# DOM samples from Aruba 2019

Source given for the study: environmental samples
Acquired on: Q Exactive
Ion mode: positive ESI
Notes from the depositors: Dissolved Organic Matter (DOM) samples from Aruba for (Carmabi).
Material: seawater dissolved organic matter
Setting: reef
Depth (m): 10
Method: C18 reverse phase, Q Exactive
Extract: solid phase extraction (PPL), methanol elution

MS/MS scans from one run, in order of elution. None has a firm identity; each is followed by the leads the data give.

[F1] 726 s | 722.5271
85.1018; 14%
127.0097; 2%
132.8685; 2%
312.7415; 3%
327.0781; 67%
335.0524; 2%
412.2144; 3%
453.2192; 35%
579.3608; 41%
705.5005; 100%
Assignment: Best ion formula, uncertain: C45H73NO4P+. Estimated probability 0.51.
Possible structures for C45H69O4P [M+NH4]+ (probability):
tris(4-nonylphenyl) phosphate, CCCCCCCCCc1ccc(OP(=O)(Oc2ccc(CCCCCCCCC)cc2)Oc2ccc(CCCCCCCCC)cc2)cc1, p=0.20
tris(2-nonylphenyl) phosphate, CCCCCCCCCc1ccccc1OP(=O)(Oc1ccccc1CCCCCCCCC)Oc1ccccc1CCCCCCCCC, p=0.05
(3-nonylphenyl) bis(4-nonylphenyl) phosphate, CCCCCCCCCc1ccc(OP(=O)(Oc2ccc(CCCCCCCCC)cc2)Oc2cccc(CCCCCCCCC)c2)cc1, p=0.03
CC(C)CCCCCCc1ccc(OP(=O)(Oc2ccc(CCCCCCC(C)C)cc2)Oc2ccc(CCCCCCC(C)C)cc2)cc1 (in silico), p=0.03
none of these, p=0.69
Peaks:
705.5005 C45H70O4P+ (NH3 lost)
579.3608 C36H52O4P+
453.2192 C27H34O4P+
327.0781 C18H16O4P+
85.1018 C6H13+

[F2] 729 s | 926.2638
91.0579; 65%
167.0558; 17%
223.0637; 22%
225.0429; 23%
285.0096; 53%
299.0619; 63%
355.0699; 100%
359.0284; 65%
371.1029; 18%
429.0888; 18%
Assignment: Reads as siloxane background ion. Estimated probability 0.95.

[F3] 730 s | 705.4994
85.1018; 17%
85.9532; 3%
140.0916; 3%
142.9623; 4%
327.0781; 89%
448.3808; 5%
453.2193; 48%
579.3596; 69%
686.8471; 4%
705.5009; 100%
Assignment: Best ion formula, uncertain: C45H70O4P+. Estimated probability 0.67.
Possible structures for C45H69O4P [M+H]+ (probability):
tris(2-nonylphenyl) phosphate, CCCCCCCCCc1ccccc1OP(=O)(Oc1ccccc1CCCCCCCCC)Oc1ccccc1CCCCCCCCC, p=0.09
tris[2-(7-methyloctyl)phenyl] phosphate, CC(C)CCCCCCc1ccccc1OP(=O)(Oc1ccccc1CCCCCCC(C)C)Oc1ccccc1CCCCCCC(C)C, p=0.07
tris(4-nonylphenyl) phosphate, CCCCCCCCCc1ccc(OP(=O)(Oc2ccc(CCCCCCCCC)cc2)Oc2ccc(CCCCCCCCC)cc2)cc1, p=0.07
CCCCCCC(C)(C)c1ccc(OP(=O)(Oc2ccc(C(C)(C)CCCCCC)cc2)Oc2ccc(C(C)(C)CCCCCC)cc2)cc1 (in silico), p=0.04
none of these, p=0.73
Peaks:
705.5009 C45H70O4P+ (precursor)
579.3596 C36H52O4P+
453.2193 C27H34O4P+
327.0781 C18H16O4P+
85.1018 C6H13+

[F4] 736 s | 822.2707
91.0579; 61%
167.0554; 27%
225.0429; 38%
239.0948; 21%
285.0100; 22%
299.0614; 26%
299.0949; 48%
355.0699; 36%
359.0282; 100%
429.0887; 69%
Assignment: Reads as siloxane background ion. Estimated probability 0.95.

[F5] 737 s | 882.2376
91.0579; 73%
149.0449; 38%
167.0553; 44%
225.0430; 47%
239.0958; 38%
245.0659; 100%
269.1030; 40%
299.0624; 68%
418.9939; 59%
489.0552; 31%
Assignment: Reads as siloxane background ion. Estimated probability 0.95.

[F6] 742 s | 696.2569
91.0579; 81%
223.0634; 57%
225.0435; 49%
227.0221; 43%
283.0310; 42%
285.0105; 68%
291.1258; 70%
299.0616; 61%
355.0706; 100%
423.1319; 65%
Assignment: Reads as siloxane background ion. Estimated probability 0.95.

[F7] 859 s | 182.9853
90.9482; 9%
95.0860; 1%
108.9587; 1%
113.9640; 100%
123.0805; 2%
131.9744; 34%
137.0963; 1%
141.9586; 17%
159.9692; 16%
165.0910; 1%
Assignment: Reads as inorganic or metal-containing ion. Estimated probability 0.80.
